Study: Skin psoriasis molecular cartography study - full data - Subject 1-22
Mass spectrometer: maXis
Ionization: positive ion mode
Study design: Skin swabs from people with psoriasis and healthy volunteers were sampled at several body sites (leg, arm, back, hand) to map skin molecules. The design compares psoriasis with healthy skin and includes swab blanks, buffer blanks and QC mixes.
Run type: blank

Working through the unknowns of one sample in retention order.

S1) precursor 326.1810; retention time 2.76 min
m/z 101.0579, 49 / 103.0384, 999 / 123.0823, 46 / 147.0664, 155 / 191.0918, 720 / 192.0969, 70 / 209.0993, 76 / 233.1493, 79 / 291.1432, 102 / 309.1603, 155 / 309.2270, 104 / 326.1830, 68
Neutral losses: H2O + NH3 to 291.1432. Small ions: 103.0384 C4H7O3+. Tentative formulas, best first: C13H28NO8+ (41% of fragment height).

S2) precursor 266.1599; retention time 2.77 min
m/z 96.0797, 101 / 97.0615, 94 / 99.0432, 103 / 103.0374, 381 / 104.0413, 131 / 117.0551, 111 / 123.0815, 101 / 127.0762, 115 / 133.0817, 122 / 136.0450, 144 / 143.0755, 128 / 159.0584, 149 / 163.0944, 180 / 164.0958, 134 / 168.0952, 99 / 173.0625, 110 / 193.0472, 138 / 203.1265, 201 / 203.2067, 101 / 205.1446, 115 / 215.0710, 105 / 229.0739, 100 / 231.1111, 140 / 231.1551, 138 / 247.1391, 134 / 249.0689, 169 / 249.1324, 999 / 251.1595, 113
Neutral losses: NH3 to 249.1324. Small ions: 123.0815 C8H11O+, 117.0551 C5H9O3+.

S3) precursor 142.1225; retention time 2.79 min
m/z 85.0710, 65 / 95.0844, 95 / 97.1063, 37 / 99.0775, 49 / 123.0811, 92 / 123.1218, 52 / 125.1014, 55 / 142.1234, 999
The ion is C8H16NO+.

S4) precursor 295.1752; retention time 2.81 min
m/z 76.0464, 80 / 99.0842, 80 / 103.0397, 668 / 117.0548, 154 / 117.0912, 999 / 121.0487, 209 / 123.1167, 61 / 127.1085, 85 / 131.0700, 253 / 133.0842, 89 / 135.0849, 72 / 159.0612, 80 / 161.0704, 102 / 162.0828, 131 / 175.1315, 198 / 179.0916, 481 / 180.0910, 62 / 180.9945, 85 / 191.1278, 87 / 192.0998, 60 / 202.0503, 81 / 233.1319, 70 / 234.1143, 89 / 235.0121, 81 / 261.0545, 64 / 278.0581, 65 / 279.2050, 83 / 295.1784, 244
Ion C13H27O7+, likely [M+H]+ of C13H26O7; structure open. A better scan would help confirm this.

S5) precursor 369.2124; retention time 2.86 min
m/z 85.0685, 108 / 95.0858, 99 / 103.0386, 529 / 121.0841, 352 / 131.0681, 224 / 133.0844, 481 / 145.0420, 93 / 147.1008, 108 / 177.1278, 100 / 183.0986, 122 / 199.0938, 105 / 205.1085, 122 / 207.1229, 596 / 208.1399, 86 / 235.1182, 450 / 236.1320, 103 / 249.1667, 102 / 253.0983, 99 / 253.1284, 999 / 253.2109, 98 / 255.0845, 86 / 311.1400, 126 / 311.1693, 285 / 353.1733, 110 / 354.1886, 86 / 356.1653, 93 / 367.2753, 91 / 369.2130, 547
Small ions: 103.0386 C4H7O3+, 95.0858 C7H11+.

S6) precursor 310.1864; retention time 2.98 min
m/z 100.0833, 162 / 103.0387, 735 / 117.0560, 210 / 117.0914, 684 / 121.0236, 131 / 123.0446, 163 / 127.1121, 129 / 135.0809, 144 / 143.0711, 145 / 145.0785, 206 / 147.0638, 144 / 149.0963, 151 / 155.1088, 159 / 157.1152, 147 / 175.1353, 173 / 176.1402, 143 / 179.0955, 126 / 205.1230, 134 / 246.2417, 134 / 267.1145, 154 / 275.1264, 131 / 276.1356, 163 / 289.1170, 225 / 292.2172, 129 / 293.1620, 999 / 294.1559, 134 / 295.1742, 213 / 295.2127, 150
Small ions: 135.0809 C9H11O+, 123.0446 C7H7O2+, 103.0387 C4H7O3+.

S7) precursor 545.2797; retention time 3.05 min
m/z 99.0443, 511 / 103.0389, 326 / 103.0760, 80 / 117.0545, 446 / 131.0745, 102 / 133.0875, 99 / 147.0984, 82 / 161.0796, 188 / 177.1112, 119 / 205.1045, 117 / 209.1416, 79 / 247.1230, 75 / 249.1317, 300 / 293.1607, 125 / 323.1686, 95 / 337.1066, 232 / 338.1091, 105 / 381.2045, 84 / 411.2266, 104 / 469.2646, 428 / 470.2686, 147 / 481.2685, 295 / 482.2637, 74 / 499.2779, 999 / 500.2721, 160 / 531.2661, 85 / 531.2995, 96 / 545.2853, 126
Small ions: 117.0545 C5H9O3+, 103.0760 C5H11O2+, 103.0389 C4H7O3+. Tentative formulas, best first: C24H41N4O10+ (88% of fragment height).

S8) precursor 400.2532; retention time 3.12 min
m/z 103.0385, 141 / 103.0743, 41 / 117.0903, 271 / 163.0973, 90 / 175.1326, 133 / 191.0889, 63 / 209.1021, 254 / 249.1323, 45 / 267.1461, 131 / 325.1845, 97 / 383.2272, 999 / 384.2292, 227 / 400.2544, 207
Neutral losses: NH3 to 383.2272. Small ions: 103.0385 C4H7O3+. Tentative formulas, best first: C17H38NO9+ (80% of fragment height). If right, neutral C17H34O9, [M+NH4]+.

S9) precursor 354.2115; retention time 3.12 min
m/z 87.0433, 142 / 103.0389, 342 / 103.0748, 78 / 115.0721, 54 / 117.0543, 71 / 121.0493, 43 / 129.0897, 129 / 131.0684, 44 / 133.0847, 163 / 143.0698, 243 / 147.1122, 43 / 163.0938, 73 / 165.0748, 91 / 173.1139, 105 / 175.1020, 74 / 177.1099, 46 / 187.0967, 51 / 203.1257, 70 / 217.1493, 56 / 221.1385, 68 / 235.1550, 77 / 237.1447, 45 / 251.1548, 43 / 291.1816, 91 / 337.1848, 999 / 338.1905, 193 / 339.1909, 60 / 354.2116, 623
Neutral losses: NH3 to 337.1848. Small ions: 117.0543 C5H9O3+, 103.0389 C4H7O3+, 87.0433 C4H7O2+. Tentative formulas, best first: C15H32NO8+ (72% of fragment height); C19H32NO3S+ (74% of fragment height). If right, neutral C15H28O8, [M+NH4]+.

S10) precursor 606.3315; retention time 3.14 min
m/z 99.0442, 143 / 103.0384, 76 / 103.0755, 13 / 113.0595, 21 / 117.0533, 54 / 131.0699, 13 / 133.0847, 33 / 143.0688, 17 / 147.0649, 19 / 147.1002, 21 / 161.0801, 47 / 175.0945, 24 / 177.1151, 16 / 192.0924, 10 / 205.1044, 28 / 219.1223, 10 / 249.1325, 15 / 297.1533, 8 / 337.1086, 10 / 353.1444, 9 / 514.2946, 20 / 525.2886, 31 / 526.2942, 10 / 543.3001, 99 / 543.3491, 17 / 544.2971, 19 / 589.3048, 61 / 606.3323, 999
Neutral losses: NH3 to 589.3048. Tentative composition C25H52NO15+. The call may need more than this one scan.
Possible structures for C25H48O15 [M+NH4]+ (probability): O=COCCOCCOCCOCCOCCOCCOCCOCCOCCOCCOCCOCC(=O)O (in silico): 0.08 | COC(=O)COCCOCCOCCOCCOCCOCCOCCOCCOCCOCCOCC(=O)O: 0.04 | not listed: 0.88

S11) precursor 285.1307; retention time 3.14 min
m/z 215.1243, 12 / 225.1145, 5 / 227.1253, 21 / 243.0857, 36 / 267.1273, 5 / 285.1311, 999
Tentative composition C12H22NaO6+. A better scan would help confirm this.

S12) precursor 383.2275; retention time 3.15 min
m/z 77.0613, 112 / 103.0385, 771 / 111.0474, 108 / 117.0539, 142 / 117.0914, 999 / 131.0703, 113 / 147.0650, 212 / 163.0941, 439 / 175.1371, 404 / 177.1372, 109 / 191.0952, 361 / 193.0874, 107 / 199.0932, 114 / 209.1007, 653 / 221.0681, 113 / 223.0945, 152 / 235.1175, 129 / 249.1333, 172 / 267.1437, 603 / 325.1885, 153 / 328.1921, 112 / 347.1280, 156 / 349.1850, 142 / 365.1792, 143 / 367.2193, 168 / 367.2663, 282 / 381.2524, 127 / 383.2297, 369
Small ions: 117.0539 C5H9O3+, 103.0385 C4H7O3+.

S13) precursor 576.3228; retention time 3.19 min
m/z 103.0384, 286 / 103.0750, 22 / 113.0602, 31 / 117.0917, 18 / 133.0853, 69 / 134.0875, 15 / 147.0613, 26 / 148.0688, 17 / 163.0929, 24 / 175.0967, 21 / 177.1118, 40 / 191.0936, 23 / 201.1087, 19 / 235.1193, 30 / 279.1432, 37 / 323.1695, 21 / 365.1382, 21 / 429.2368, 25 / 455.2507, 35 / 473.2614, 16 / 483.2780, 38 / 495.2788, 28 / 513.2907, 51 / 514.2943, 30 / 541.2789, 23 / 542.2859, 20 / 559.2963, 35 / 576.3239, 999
Neutral losses: NH3 to 559.2963. Small ions: 117.0917 C6H13O2+, 103.0384 C4H7O3+.

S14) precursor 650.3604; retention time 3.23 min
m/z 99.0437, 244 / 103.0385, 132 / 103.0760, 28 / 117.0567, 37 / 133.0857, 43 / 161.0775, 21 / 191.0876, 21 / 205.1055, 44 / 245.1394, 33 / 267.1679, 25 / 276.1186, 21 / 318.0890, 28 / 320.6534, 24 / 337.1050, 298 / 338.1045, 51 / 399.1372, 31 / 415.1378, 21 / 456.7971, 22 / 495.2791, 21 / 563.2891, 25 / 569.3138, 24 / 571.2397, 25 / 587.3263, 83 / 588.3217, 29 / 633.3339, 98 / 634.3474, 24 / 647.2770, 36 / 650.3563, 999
Neutral losses: NH3 to 633.3339. Small ions: 103.0760 C5H11O2+, 103.0385 C4H7O3+.

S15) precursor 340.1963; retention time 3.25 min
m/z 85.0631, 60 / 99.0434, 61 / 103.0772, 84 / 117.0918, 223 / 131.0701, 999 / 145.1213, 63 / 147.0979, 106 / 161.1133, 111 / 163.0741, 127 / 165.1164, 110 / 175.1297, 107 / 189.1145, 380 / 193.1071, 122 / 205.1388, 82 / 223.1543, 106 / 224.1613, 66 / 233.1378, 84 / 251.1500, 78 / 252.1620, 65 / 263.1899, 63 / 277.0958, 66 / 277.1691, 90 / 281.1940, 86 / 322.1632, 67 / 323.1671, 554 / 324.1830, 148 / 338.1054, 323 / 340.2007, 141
Tentative composition C14H30NO8+. Another ion of the same compound would help confirm this.

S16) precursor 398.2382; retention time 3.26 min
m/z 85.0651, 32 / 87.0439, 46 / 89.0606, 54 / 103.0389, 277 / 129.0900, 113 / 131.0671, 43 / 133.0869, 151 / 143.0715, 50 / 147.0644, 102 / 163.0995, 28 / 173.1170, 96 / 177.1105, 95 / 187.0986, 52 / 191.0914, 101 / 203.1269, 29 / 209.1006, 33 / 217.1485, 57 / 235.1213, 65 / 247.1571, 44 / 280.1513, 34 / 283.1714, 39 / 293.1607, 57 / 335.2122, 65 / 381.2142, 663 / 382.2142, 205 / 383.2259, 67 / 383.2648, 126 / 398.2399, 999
Small ions: 103.0389 C4H7O3+, 89.0606 C4H9O2+, 87.0439 C4H7O2+.

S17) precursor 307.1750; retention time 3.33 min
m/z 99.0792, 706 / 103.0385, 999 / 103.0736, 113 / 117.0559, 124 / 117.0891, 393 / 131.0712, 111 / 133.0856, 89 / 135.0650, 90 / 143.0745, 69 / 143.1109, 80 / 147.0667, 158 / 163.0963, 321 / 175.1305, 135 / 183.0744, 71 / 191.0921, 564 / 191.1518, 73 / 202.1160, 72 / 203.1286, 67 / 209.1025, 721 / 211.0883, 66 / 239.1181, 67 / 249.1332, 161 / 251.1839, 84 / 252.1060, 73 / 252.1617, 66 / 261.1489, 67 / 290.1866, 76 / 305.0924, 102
Ion C14H27O7+, likely [M+H]+ of C14H26O7; structure open.

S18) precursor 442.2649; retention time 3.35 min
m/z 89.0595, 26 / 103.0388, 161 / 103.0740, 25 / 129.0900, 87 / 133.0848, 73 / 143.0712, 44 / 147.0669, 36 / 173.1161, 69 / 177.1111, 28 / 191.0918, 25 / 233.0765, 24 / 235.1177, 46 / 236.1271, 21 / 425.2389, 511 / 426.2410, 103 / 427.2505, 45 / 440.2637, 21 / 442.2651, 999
Neutral losses: NH3 to 425.2389. Small ions: 103.0388 C4H7O3+, 89.0595 C4H9O2+. Tentative formulas, best first: C19H40NO10+ (80% of fragment height). If right, neutral C19H36O10, [M+NH4]+.

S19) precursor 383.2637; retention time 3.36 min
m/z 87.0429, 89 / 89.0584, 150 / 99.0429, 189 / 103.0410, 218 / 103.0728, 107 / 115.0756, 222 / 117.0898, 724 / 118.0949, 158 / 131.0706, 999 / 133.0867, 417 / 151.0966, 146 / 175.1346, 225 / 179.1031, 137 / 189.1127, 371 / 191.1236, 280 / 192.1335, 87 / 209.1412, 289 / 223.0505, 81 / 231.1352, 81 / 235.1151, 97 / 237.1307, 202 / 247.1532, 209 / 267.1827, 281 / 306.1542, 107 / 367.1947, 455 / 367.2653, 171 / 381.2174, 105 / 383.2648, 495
Small ions: 89.0584 C4H9O2+, 87.0429 C4H7O2+.
